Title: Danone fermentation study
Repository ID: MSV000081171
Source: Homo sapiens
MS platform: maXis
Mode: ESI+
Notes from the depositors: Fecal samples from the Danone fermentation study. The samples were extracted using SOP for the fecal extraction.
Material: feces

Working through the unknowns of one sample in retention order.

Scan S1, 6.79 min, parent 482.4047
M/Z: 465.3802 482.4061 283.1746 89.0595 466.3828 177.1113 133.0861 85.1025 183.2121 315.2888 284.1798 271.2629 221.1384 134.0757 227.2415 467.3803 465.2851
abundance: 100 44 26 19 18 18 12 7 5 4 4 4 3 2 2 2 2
ann: [C25H53O7+ (loss of NH3)] [C25H56NO7+ (precursor)] [C12H27O7+] - - - - - - - - - - - - - -
What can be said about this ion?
Likely formula C25H52O7 ([M+NH4]+, ion C25H56NO7+). Class: Organooxygen compounds.
Chance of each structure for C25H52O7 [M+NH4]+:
0.33 CCCCCCCCCCCCCOCCOCCOCCOCCOCCOCCO
0.15 CC(C)CCCCCCCCCCOCCOCCOCCOCCOCCOCCO
0.52 not listed

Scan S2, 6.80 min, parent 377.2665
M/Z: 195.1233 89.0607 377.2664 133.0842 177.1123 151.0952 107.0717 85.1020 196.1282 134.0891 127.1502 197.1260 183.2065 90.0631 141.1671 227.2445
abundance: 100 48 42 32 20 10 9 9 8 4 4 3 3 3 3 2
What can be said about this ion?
Ion formula probably C21H38NaO4+. This ion alone may not settle the call.

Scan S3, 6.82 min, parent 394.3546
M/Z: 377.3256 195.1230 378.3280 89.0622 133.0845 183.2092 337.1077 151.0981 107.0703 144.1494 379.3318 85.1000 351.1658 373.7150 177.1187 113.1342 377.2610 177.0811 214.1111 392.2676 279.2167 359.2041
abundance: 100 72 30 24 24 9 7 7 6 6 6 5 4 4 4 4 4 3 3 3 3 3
ann: [C21H45O5+ (loss of NH3)] [C8H19O5+] - - - - - - [C4H11O3+] - - - - - - - - - - - - -
What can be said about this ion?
Likely formula C21H44O5 ([M+NH4]+, ion C21H48NO5+). A better scan would help confirm this.
Chance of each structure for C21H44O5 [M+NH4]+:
0.17 2-[2-[2-(2-tridecoxyethoxy)ethoxy]ethoxy]ethanol, CCCCCCCCCCCCCOCCOCCOCCOCCO
0.07 2-[2-[2-[2-(11-methyldodecoxy)ethoxy]ethoxy]ethoxy]ethanol, CC(C)CCCCCCCCCCOCCOCCOCCOCCO
0.76 not listed

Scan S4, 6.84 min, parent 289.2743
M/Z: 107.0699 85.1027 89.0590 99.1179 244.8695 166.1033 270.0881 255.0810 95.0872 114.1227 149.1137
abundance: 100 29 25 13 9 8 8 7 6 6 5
ann: [C4H11O3+] - - - - - - - - - -
Annotation?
Likely formula C17H36O3 ([M+H]+, ion C17H37O3+). A better scan would help confirm this.

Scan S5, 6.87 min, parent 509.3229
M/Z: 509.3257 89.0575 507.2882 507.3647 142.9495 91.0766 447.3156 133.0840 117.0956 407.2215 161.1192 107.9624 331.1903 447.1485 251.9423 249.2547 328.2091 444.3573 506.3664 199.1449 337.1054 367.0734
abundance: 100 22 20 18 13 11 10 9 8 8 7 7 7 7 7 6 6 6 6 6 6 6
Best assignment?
Ion formula probably C30H46NaO5+.

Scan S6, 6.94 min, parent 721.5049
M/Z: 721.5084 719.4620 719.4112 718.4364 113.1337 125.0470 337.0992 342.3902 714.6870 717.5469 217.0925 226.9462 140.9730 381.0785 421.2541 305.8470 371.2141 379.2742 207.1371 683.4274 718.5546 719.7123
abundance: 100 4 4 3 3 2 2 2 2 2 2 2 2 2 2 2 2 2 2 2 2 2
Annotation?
Ion formula probably C36H74NaO12+. This ion alone may not settle the call.

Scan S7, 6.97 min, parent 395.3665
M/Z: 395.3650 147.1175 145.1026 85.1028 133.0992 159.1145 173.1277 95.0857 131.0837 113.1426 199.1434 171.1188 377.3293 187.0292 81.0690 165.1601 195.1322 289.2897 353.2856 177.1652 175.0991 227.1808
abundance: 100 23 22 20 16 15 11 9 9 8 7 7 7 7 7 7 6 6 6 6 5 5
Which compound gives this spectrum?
Ion formula probably C29H47+.

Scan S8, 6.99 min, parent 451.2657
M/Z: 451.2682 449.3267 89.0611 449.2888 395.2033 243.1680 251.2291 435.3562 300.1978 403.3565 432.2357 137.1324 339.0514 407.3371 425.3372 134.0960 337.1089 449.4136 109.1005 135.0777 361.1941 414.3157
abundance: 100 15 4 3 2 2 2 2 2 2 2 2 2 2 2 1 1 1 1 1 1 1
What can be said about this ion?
Composition C23H40NaO7+; not identified further. This ion alone may not settle the call.

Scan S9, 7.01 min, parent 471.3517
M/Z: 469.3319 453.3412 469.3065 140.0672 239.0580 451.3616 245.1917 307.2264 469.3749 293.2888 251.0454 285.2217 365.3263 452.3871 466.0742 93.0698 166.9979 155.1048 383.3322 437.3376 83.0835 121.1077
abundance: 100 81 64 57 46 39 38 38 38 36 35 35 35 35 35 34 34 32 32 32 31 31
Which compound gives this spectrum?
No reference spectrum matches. No formula scored well. Neutral losses: H2O to 453.3412. Fragments with one fitting formula: 93.0698 C7H9+.

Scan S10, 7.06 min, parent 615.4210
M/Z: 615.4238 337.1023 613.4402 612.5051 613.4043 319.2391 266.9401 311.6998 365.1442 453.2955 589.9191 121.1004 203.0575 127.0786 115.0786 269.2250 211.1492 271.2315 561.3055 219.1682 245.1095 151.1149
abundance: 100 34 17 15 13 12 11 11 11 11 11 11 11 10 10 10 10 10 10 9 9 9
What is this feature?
Ion formula probably C35H60NaO7+. A better scan would help confirm this.

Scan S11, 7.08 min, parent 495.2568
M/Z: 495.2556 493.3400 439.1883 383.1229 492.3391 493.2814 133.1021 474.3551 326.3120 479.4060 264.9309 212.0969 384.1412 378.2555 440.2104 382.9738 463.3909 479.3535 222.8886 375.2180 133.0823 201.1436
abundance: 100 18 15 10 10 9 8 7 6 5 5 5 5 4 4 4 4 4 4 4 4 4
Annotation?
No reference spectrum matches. No formula scored well.

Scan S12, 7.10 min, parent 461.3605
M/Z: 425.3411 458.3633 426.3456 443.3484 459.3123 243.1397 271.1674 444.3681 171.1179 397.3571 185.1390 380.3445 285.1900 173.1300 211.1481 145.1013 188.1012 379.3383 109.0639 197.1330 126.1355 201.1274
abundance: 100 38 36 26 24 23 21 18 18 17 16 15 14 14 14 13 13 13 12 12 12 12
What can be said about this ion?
Ion formula probably C29H49O4+.

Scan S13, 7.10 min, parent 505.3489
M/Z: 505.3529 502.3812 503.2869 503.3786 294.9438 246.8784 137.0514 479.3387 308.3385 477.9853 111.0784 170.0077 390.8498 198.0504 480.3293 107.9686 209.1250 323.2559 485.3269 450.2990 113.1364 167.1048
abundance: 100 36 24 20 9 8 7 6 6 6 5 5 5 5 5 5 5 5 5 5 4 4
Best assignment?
Ion formula probably C30H49O6+. A better scan would help confirm this.

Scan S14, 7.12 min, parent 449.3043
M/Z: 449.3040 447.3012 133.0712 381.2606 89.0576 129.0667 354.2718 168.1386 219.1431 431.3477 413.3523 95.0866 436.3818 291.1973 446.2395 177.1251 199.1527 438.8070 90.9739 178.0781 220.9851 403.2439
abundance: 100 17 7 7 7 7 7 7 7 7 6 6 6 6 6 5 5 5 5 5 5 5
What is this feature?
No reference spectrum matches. No formula scored well. Fragments with one fitting formula: 168.1386 C10H18NO+.

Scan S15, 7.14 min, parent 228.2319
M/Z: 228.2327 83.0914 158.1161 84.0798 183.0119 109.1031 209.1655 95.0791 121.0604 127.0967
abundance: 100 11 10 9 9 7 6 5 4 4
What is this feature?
Composition C14H30NO+; not identified further. A better scan would help confirm this.
